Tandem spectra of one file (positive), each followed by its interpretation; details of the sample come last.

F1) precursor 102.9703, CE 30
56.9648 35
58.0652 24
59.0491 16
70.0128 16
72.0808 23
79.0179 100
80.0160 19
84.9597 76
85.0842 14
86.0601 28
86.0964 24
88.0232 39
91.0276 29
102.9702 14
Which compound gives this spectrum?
Neutral losses: H2O to 84.9597, CH2O2 to 56.9648.

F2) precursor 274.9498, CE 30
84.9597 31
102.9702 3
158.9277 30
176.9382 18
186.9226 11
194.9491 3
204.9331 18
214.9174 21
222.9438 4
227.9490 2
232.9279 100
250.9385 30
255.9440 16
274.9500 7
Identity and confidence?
Reads as inorganic or metal-containing ion.

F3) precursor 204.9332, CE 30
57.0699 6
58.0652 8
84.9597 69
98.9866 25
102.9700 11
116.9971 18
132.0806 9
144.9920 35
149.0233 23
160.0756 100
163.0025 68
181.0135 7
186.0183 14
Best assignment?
No confident match or formula.

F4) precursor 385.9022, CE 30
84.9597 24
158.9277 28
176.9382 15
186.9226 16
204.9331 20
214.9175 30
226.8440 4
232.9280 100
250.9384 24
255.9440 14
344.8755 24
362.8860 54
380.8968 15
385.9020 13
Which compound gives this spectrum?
Reads as inorganic or metal-containing ion.

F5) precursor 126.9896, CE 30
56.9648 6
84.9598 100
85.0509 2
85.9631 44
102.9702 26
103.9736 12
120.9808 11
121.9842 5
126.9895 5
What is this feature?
Reads as inorganic or metal-containing ion.

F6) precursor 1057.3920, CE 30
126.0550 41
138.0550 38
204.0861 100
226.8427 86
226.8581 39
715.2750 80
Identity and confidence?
Ion C40H69N2O30+, likely [M+H]+ of C40H68N2O30; structure open. Likely class: Organooxygen compounds.
Chance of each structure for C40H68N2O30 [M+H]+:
CC(=O)NC1C(OC2C(CO)OC(OC3C(O)C(CO)OC(O)C3NC(C)=O)C(OC3OC(C)C(O)C(O)C3O)C2O)OC(CO)C(OC2OC(COC3OC(CO)C(O)C(O)C3O)C(O)C(O)C2O)C1O (0.20)
CC(=O)NC1C(OC2C(O)C(CO)OC(OC3C(O)C(CO)OC(OC4C(O)C(CO)OC(OC5C(CO)OC(O)C(O)C5O)C4O)C3NC(C)=O)C2OC2OC(C)C(O)C(O)C2O)OC(CO)C(O)C1O (0.05)
CC(=O)NC1C(OC2C(O)C(CO)OC(OC3C(O)C(CO)OC(OC4C(O)C(CO)OC(OC5C(CO)OC(O)C(O)C5OC5OC(C)C(O)C(O)C5O)C4O)C3NC(C)=O)C2O)OC(CO)C(O)C1O (0.05)
CC(=O)NC1C(OCC2OC(O)C(NC(C)=O)C(OC3OC(CO)C(O)C(O)C3O)C2O)OC(CO)C(OC2OC(CO)C(O)C(OC3OC(CO)C(O)C(O)C3O)C2OC2OC(C)C(O)C(O)C2O)C1O (0.04)
CC(=O)NC1C(OC2C(O)C(CO)OC(OC3C(CO)OC(OC4C(O)C(CO)OC(OC5C(CO)OC(O)C(O)C5O)C4O)C(NC(C)=O)C3O)C2OC2OC(C)C(O)C(O)C2O)OC(CO)C(O)C1O (0.03)
none of these (0.63)
Assigned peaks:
m/z 126.0550 C6H8NO2+
m/z 138.0550 C7H8NO2+
m/z 204.0861 C8H14NO5+
m/z 715.2750 C28H47N2O19+

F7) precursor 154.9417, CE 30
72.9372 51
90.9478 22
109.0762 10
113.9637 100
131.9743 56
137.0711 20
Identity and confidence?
Reads as inorganic or metal-containing ion.

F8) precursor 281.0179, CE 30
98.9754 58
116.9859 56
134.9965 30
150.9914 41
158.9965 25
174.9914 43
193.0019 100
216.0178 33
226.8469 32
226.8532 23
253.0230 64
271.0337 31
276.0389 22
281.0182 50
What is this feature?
Reads as metal adduct ion.
